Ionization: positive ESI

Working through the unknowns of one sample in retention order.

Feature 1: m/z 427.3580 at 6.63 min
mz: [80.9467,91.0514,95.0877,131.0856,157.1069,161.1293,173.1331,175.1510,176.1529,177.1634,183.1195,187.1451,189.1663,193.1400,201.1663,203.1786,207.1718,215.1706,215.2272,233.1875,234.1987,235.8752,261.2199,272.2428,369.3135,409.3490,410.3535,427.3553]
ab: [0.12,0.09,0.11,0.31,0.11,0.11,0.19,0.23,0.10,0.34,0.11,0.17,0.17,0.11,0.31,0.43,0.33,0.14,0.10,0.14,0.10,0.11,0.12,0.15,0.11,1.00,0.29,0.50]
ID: Ion formula C29H47O2+; adduct and structure open.

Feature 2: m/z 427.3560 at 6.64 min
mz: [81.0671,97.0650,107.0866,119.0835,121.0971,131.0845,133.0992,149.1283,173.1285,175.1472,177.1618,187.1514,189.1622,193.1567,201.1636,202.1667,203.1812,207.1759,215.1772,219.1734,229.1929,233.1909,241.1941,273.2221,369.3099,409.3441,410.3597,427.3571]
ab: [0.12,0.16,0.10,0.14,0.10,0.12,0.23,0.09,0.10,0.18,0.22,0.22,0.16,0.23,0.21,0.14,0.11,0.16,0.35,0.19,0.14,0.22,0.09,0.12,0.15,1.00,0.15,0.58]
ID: Mass differences fit H2O to 409.3441. Tentative composition C29H47O2+. This scan alone may not settle the call.

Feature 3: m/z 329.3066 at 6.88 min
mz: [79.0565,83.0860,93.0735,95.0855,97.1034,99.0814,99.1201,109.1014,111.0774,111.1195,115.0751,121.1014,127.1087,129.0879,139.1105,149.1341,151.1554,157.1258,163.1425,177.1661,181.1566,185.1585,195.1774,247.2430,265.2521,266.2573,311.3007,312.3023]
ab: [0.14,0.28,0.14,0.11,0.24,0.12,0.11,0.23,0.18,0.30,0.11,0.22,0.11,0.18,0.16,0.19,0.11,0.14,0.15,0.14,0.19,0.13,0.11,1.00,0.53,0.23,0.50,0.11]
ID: Peaks explained: 265.2521 C18H33O+, 247.2430 C18H31+, 139.1105 C9H15O+, 121.1014 C9H13+, 109.1014 C8H13+, 83.0860 C6H11+. Tentative composition C20H41O3+.

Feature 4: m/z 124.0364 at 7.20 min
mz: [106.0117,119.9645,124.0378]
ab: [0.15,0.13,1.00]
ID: Tentative composition C4H7NNaO2+. This scan alone may not settle the call.

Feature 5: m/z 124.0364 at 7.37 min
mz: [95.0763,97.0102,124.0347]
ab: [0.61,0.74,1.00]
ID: Tentative composition C4H7NNaO2+. This scan alone may not settle the call.

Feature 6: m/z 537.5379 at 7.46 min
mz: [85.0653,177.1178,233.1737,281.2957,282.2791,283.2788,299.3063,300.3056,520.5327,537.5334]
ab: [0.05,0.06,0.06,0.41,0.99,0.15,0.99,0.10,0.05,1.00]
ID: Fragments: 299.3063 C18H39N2O+, 282.2791 C18H36NO+, 281.2957 C18H37N2+. [M+H]+ of C34H68N2O2; a weak lead is N-[2-(hexadecanoylamino)ethyl]hexadecanamide, CCCCCCCCCCCCCCCC(=O)NCCNC(=O)CCCCCCCCCCCCCCC or something close to it. Estimated probability 0.65.
Possible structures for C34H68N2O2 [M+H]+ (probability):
- 0.65 N-[2-(hexadecanoylamino)ethyl]hexadecanamide, CCCCCCCCCCCCCCCC(=O)NCCNC(=O)CCCCCCCCCCCCCCC
- 0.35 other

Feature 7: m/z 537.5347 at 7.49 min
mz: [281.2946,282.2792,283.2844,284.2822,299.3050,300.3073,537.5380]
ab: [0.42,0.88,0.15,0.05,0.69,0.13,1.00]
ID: Fragment formulas: 299.3050 C18H39N2O+, 282.2792 C18H36NO+. [M+H]+ of C34H68N2O2; a weak lead is N-[2-(hexadecanoylamino)ethyl]hexadecanamide, CCCCCCCCCCCCCCCC(=O)NCCNC(=O)CCCCCCCCCCCCCCC or something close to it. Likely class: Fatty Acyls. Estimated probability 0.67.
Possible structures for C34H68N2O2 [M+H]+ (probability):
- 0.67 N-[2-(hexadecanoylamino)ethyl]hexadecanamide, CCCCCCCCCCCCCCCC(=O)NCCNC(=O)CCCCCCCCCCCCCCC
- 0.33 other

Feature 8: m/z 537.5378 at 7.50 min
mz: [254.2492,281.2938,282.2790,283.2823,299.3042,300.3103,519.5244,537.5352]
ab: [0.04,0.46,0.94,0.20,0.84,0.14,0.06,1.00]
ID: Main product ions: 519.5244 C34H67N2O+, 299.3042 C18H39N2O+, 282.2790 C18H36NO+, 281.2938 C18H37N2+, 254.2492 C16H32NO+. [M+H]+ of C34H68N2O2; a weak lead is N-[2-(hexadecanoylamino)ethyl]hexadecanamide, CCCCCCCCCCCCCCCC(=O)NCCNC(=O)CCCCCCCCCCCCCCC or something close to it. Likely class: Fatty Acyls. Estimated probability 0.66.
Possible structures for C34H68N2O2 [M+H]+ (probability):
- 0.66 N-[2-(hexadecanoylamino)ethyl]hexadecanamide, CCCCCCCCCCCCCCCC(=O)NCCNC(=O)CCCCCCCCCCCCCCC
- 0.34 other

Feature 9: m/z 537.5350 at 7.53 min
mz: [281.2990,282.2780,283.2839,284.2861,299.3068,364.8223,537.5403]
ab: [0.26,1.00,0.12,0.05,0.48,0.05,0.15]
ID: [M+H]+ of C34H68N2O2; a weak lead is N-[2-(hexadecanoylamino)ethyl]hexadecanamide, CCCCCCCCCCCCCCCC(=O)NCCNC(=O)CCCCCCCCCCCCCCC or something close to it. This scan alone may not settle the call. Estimated probability 0.63.
Possible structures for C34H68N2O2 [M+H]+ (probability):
- 0.63 N-[2-(hexadecanoylamino)ethyl]hexadecanamide, CCCCCCCCCCCCCCCC(=O)NCCNC(=O)CCCCCCCCCCCCCCC
- 0.37 other

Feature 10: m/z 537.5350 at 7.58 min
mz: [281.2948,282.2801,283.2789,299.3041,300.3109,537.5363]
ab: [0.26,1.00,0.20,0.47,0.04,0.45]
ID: Peaks explained: 299.3041 C18H39N2O+, 282.2801 C18H36NO+. [M+H]+ of C34H68N2O2; a weak lead is N-[2-(hexadecanoylamino)ethyl]hexadecanamide, CCCCCCCCCCCCCCCC(=O)NCCNC(=O)CCCCCCCCCCCCCCC or something close to it. Likely class: Fatty Acyls. Estimated probability 0.67.
Possible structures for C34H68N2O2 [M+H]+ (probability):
- 0.67 N-[2-(hexadecanoylamino)ethyl]hexadecanamide, CCCCCCCCCCCCCCCC(=O)NCCNC(=O)CCCCCCCCCCCCCCC
- 0.33 other

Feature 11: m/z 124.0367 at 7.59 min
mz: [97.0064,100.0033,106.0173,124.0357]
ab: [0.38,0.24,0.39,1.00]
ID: Tentative composition C4H7NNaO2+. This scan alone may not settle the call.

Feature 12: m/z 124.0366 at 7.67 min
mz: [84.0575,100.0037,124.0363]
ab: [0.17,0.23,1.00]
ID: Tentative composition C4H7NNaO2+. This scan alone may not settle the call.

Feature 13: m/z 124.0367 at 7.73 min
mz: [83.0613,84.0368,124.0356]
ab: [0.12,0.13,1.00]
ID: Tentative composition C4H7NNaO2+. This scan alone may not settle the call.

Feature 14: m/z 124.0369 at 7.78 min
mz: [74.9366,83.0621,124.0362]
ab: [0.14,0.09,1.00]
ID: Tentative composition C4H7NNaO2+. This scan alone may not settle the call.

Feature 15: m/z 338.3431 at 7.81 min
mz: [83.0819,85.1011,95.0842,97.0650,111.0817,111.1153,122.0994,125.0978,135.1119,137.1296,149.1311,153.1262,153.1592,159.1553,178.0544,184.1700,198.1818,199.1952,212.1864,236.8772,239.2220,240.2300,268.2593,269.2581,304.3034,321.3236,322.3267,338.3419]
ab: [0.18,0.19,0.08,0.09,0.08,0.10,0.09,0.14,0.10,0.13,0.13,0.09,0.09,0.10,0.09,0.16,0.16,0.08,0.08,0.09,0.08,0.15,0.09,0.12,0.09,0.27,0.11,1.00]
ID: Ion formula C22H44NO+; adduct and structure open. This scan alone may not settle the call.

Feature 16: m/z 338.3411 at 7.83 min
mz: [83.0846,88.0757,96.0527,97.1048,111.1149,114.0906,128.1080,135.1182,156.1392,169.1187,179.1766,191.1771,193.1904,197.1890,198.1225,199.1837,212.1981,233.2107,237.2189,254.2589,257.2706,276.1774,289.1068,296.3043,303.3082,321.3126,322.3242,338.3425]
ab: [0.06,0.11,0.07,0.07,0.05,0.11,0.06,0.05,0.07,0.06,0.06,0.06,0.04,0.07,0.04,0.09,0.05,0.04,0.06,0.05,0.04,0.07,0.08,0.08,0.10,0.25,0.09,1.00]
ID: Mass differences fit NH3 to 321.3126. Peaks explained: 321.3126 C22H41O+, 156.1392 C9H18NO+, 114.0906 C6H12NO+, 88.0757 C4H10NO+. Tentatively the lipid FA 22:1 amide (C22H43NO, [M+H]+).

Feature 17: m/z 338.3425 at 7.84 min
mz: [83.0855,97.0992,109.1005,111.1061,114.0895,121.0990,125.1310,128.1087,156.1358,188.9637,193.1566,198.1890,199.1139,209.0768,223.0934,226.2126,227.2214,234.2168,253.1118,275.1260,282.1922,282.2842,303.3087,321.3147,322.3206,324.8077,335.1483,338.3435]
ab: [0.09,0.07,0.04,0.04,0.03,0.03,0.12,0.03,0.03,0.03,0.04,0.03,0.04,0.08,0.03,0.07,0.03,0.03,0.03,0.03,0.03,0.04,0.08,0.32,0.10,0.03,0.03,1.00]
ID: Mass differences fit NH3 to 321.3147. Assigned ions: 321.3147 C22H41O+, 109.1005 C8H13+, 83.0855 C6H11+. Ion formula C22H44NO+; adduct and structure open.

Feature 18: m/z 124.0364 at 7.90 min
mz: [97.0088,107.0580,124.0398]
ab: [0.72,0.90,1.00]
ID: Tentative composition C4H7NNaO2+. This scan alone may not settle the call.

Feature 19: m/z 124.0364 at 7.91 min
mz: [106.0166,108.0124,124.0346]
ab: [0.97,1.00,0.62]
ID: Tentative composition C4H7NNaO2+. This scan alone may not settle the call.
